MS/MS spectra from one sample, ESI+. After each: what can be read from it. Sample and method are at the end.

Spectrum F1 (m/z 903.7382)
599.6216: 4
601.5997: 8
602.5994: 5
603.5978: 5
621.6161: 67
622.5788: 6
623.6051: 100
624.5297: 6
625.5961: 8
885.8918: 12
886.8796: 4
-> Ion formula C57H100NaO6+; adduct and structure open. A better scan would help confirm this. RT 27.4 min.

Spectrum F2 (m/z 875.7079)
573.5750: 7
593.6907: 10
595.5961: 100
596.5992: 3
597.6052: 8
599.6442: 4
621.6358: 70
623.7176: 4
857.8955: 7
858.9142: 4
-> Ion formula C55H96NaO6+; adduct and structure open. A better scan would help confirm this. RT 26.8 min.

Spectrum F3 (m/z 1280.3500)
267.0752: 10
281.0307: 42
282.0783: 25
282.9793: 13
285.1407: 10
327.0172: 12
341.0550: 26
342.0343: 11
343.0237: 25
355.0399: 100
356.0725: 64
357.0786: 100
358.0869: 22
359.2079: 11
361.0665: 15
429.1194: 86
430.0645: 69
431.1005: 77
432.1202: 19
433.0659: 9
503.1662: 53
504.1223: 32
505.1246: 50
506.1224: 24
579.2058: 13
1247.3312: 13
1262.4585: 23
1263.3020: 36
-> Reads as siloxane background ion. A better scan would help confirm this. RT 26.2 min.

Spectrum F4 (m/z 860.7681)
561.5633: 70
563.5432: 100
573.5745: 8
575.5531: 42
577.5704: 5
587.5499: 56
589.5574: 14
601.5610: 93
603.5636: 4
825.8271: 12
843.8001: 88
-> Ion formula probably C54H102NO6+. RT 27.5 min.

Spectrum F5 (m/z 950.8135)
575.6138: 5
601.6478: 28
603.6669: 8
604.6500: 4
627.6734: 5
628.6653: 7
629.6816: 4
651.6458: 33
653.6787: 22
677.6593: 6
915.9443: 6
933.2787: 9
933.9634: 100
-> Ion formula probably C61H108NO6+. A better scan would help confirm this. Much of the strong signal is not assigned to this ion. RT 27.5 min.

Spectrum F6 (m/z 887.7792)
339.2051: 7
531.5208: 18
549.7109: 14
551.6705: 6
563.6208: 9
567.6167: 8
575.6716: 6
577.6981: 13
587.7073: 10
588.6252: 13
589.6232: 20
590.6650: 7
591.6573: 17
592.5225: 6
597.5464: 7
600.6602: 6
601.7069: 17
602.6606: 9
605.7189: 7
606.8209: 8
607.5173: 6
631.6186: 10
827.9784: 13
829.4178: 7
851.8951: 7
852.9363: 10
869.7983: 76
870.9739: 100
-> Ion formula probably C55H103N2O6+. This ion alone may not settle the call. RT 27.3 min.

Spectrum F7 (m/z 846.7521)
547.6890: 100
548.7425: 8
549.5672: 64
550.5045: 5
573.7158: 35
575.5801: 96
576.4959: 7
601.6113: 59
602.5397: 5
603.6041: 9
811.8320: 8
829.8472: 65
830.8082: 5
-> Ion formula C53H100NO6+; adduct and structure open. A better scan would help confirm this. RT 27.2 min.

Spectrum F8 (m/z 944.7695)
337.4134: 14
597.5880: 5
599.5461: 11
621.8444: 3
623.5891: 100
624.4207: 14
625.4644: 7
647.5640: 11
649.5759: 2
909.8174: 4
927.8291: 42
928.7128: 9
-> Ion formula probably C61H102NO6+. A better scan would help confirm this. RT 26.6 min.

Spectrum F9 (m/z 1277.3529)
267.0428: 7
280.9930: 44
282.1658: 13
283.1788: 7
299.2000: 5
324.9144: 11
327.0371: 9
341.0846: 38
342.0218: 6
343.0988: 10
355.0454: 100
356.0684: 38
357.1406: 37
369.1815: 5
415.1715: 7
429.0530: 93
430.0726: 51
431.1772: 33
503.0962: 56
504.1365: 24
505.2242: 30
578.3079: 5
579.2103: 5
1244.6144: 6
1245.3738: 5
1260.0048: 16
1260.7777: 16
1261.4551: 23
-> Reads as siloxane background ion. A better scan would help confirm this. RT 26.2 min.

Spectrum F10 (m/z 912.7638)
277.2260: 2
599.6069: 3
601.5554: 100 (C40H73O3+)
603.5665: 5
613.4901: 5
615.5329: 3
877.7723: 6
895.1888: 12
895.8442: 70
912.7599: 23 (C57H102NO7+ precursor)
-> Ion formula probably C57H102NO7+. RT 26.4 min.

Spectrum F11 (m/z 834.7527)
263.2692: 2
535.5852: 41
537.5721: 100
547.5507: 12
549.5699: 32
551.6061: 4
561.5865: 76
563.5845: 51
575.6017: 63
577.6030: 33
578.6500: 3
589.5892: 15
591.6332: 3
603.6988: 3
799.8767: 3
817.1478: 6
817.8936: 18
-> Ion formula probably C52H100NO6+. A better scan would help confirm this. RT 27.6 min.

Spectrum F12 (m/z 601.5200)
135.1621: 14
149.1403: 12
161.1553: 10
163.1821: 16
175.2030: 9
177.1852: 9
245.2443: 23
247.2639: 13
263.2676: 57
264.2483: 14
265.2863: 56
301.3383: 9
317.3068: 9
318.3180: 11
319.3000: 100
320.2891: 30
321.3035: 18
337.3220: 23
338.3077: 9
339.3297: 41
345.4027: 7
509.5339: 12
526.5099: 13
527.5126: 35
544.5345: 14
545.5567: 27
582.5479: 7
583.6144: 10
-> Ion formula probably C39H69O4+. A better scan would help confirm this. RT 27.4 min.

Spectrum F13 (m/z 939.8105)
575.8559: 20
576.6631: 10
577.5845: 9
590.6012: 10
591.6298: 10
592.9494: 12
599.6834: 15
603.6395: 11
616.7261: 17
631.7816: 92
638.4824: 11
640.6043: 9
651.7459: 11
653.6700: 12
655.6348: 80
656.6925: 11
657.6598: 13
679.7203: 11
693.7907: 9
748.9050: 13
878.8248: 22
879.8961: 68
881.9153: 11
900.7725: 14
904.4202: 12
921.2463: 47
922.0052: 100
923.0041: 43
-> Ion formula C59H107N2O6+; adduct and structure open. This ion alone may not settle the call. RT 27.4 min.

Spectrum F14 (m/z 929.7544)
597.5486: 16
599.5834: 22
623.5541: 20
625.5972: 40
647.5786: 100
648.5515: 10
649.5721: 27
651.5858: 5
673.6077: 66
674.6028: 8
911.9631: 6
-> Ion formula C59H102NaO6+; adduct and structure open. A better scan would help confirm this. RT 27.6 min.

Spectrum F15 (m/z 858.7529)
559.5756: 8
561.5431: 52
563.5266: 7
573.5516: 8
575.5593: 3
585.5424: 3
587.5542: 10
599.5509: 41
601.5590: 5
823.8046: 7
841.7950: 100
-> Ion formula probably C54H100NO6+. Much of the strong signal is not assigned to this ion. RT 27.1 min.

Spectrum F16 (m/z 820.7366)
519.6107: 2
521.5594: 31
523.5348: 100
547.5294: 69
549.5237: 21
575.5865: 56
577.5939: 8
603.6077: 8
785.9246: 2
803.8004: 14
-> Ion formula C51H98NO6+; adduct and structure open. A better scan would help confirm this. RT 27.3 min.

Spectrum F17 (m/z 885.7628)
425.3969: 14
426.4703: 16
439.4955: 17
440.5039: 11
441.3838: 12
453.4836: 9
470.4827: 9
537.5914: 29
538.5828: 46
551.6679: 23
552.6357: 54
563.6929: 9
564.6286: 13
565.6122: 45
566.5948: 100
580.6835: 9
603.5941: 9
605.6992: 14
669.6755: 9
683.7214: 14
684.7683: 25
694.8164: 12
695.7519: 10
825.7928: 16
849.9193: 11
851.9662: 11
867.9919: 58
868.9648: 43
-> Ion formula probably C55H101N2O6+. This ion alone may not settle the call. RT 26.9 min.

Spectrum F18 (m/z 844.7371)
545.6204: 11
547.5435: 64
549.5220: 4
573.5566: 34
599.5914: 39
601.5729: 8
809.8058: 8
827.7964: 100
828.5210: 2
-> Ion formula probably C53H98NO6+. A better scan would help confirm this. RT 26.7 min.

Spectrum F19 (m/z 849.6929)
95.0853: 1 (C7H11+)
109.1010: 1 (C8H13+)
121.1011: 1
123.1168: 1 (C9H15+)
211.2057: 1 (C14H27O+)
263.2368: 2 (C18H31O+)
303.2294: 1 (C18H32NaO2+)
545.4565: 1 (C35H61O4+)
547.4724: 16 (C35H63O4+)
548.4751: 3
549.4855: 1
567.4398: 1 (C37H59O4+)
569.4540: 18
570.4575: 3
571.4698: 1
573.4874: 3 (C37H65O4+)
593.4562: 1
595.4698: 3
596.4701: 1
599.5037: 8 (C39H67O4+)
600.5077: 2
621.4852: 11 (C39H66NaO4+)
622.4890: 2
623.4996: 1
849.6935: 100 (C53H94NaO6+ precursor)
-> Ion formula probably C53H94NaO6+. RT 26.8 min.

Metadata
Sample origin: Homo sapiens
Instrument: LTQ Velos ETD
Preparation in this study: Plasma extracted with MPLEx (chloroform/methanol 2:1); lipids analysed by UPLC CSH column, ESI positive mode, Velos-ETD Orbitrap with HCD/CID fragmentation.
Method: LC-MS/MS lipidomics, positive mode
Material: blood plasma
Data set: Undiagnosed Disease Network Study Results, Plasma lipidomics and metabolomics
